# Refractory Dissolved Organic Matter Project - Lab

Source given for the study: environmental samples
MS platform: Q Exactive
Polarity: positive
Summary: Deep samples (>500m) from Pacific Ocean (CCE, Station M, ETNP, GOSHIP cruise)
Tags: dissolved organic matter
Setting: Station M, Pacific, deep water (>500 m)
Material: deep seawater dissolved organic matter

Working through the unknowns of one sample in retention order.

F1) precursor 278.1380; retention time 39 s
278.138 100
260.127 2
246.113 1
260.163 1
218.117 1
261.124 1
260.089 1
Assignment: Best ion formula, uncertain: C15H20NO4+. This scan alone may not settle the call.

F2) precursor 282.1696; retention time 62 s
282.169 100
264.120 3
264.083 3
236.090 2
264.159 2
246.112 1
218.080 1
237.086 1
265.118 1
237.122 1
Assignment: Best ion formula, uncertain: C15H24NO4+.

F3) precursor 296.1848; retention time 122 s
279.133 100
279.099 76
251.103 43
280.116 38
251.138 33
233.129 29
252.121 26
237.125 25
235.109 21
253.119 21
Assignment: Best ion formula, uncertain: C16H26NO4+. Much of the strong signal is not assigned to this ion.

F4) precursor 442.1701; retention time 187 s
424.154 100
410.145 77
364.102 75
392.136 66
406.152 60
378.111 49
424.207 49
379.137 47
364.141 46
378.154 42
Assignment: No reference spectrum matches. Formula: undetermined. Neutral losses: CH2O2 + H2O to 378.154.

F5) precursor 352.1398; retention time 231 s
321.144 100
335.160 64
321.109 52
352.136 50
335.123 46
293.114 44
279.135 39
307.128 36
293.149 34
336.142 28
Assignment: Likely metal adduct ion. (p = 0.63)

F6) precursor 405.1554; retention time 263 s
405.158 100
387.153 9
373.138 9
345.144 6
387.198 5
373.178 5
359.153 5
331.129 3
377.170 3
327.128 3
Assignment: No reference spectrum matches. Formula: undetermined.

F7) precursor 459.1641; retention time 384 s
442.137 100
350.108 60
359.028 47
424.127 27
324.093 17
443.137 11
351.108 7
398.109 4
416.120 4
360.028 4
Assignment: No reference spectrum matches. Formula: undetermined. Neutral losses: NH3 to 442.137, H2O + NH3 to 424.127.

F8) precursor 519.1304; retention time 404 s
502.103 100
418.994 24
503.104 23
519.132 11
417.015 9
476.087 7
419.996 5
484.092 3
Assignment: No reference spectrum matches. Formula candidates: C32H20N2NaO4+, score 0.73. Top candidate: [M+Na]+ of C32H20N2O4. Neutral losses: NH3 to 502.103.

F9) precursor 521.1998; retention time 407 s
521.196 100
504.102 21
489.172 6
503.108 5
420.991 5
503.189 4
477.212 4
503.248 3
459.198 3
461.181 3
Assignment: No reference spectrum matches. Formula: undetermined. Neutral losses: H2O to 503.189, CH4O to 489.172.

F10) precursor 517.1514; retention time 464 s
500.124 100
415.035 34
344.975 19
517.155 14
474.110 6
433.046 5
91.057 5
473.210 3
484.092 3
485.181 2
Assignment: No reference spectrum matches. Formula candidates: C27H25N4O5S+, score 0.12. Neutral losses: NH3 to 500.124.

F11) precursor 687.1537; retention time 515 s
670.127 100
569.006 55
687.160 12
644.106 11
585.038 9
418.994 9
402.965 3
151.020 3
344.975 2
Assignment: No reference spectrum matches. Formula: undetermined. Neutral losses: NH3 to 670.127.

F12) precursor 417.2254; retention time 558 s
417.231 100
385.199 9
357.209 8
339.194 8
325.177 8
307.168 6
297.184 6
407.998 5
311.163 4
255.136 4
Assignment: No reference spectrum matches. Formula: undetermined. Neutral losses: CH4O to 385.199.

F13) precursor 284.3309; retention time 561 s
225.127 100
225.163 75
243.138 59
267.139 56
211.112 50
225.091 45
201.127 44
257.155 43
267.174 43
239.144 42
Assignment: Best ion formula, uncertain: C19H42N+. Much of the strong signal is not assigned to this ion.

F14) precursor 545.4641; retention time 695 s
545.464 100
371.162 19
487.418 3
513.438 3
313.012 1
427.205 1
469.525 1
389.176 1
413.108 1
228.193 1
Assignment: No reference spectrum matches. Formula: undetermined. Neutral losses: CH4O to 513.438.

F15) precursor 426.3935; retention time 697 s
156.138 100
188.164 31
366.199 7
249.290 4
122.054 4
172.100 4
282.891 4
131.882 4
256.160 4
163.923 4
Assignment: Best ion formula, uncertain: C26H52NO3+. (p = 0.87).
Fragment ions: 188.164: C10H22NO2+ | 156.138: C9H18NO+

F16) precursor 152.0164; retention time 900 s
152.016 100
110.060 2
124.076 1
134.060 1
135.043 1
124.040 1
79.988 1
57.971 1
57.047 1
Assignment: Best ion formula, uncertain: C7H6NOS+.
